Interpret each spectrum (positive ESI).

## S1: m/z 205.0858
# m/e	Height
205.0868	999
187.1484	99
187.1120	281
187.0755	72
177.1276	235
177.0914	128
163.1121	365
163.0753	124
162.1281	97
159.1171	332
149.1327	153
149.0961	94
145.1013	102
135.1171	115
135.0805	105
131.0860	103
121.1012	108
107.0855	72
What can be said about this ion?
Tentative composition C12H13O3+. The call may need more than this one scan. Retention time: 265 s.

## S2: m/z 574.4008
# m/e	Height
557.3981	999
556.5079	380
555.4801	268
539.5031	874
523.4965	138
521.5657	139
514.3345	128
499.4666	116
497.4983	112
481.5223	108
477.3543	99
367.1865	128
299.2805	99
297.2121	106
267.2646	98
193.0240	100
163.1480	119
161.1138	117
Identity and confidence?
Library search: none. No formula scored well. Small ions: 163.1480 C12H19+. Retention time: 374 s.

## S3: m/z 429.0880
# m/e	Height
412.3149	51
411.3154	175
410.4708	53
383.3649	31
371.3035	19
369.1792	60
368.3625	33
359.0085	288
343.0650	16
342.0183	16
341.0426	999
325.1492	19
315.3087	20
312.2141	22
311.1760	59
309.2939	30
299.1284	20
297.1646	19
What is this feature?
Likely siloxane background ion. This scan alone may not settle the call. Retention time: 635 s.

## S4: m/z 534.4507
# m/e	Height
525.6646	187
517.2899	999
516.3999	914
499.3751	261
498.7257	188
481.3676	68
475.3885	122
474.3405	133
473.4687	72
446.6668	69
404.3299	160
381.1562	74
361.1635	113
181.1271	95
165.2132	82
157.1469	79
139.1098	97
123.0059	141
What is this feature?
Tentative composition C33H60NO4+. Much of the strong signal is not assigned to this ion. Retention time: 947 s.

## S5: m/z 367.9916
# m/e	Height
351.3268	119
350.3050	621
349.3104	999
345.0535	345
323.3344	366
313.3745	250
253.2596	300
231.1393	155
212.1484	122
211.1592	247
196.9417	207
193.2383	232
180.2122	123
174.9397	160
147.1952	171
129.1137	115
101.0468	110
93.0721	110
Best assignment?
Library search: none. No formula scored well. Small ions: 129.1137 C5H13N4+. Retention time: 1137 s.

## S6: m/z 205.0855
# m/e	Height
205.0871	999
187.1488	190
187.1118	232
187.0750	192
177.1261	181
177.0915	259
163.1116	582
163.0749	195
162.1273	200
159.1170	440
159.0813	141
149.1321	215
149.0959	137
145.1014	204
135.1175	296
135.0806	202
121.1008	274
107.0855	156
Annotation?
Tentative composition C12H13O3+. The call may need more than this one scan. Retention time: 1224 s.

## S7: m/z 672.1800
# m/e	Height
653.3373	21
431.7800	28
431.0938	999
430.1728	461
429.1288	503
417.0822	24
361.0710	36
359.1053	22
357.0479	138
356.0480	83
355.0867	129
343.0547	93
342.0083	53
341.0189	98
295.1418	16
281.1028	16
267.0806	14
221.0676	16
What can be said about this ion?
Likely siloxane background ion. This scan alone may not settle the call. Retention time: 1285 s.

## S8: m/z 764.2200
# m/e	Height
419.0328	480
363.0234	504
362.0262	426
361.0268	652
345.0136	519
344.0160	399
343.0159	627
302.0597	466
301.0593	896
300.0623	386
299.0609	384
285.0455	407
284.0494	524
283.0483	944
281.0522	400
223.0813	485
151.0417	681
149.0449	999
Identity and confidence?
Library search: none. No formula scored well. Small ions: 149.0449 C5H9O5+. Retention time: 1375 s.

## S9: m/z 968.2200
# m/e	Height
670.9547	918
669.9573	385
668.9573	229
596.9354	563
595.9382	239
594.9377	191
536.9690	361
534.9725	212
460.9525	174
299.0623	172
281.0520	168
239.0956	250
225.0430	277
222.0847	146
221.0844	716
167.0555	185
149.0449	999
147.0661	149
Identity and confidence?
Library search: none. No formula scored well. Small ions: 149.0449 C5H9O5+, 147.0661 C7H7N4+. Retention time: 1406 s.

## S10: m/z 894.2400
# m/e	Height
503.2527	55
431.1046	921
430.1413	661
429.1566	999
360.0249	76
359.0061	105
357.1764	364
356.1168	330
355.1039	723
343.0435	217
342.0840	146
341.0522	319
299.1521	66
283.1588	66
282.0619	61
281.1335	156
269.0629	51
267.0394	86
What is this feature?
Likely siloxane background ion. This scan alone may not settle the call. Retention time: 1441 s.

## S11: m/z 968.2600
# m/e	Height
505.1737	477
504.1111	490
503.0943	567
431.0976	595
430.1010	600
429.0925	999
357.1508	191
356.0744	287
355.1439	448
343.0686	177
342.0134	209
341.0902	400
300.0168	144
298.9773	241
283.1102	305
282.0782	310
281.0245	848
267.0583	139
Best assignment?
Likely siloxane background ion. This scan alone may not settle the call. Retention time: 1473 s.

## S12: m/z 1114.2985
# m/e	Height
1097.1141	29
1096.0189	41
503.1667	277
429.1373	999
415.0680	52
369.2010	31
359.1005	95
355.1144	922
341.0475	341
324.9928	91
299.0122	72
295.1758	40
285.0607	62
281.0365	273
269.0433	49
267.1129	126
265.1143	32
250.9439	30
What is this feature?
Likely siloxane background ion. This scan alone may not settle the call. Retention time: 1527 s.

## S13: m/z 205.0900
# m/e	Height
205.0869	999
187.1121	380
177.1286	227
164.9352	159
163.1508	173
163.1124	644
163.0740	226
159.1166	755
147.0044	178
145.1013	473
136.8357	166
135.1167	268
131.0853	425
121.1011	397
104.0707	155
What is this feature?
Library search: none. No formula scored well. Small ions: 159.1166 C12H15+, 131.0853 C10H11+. Retention time: 1540 s.

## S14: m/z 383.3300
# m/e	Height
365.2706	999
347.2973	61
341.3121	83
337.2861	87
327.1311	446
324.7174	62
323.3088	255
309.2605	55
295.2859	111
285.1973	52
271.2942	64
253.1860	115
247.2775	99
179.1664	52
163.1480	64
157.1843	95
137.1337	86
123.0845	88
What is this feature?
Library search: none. No formula scored well. Precursor loses C2H4O2 to 323.3088. Small ions: 163.1480 C12H19+. Retention time: 1562 s.

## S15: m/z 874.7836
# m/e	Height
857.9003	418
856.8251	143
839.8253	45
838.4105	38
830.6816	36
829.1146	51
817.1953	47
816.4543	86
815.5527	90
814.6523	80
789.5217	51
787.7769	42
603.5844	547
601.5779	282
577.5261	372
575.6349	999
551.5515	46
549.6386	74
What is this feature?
Tentative composition C55H104NO6+. Retention time: 1887 s.

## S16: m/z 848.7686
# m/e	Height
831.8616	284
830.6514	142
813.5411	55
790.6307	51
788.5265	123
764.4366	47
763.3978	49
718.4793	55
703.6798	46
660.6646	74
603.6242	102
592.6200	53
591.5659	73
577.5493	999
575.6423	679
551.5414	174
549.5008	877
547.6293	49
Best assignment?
Tentative composition C53H102NO6+. Retention time: 1888 s.

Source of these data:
Organism or sample type: Homo sapiens
Mass spectrometer: LTQ Orbitrap Velos
Study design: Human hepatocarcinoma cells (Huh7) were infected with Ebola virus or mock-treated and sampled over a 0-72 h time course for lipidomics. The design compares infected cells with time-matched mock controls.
This injection: time: 24 h; method: lipidomics LC-MS/MS positive mode, LTQ Orbitrap Velos; extract: chloroform/methanol lipid phase (MPLEx); material: hepatocarcinoma cell line cells; treatment: mock infection (no virus)
Data set: Hepatocarcinoma cell line Lipidome response to Ebola (GNPS)
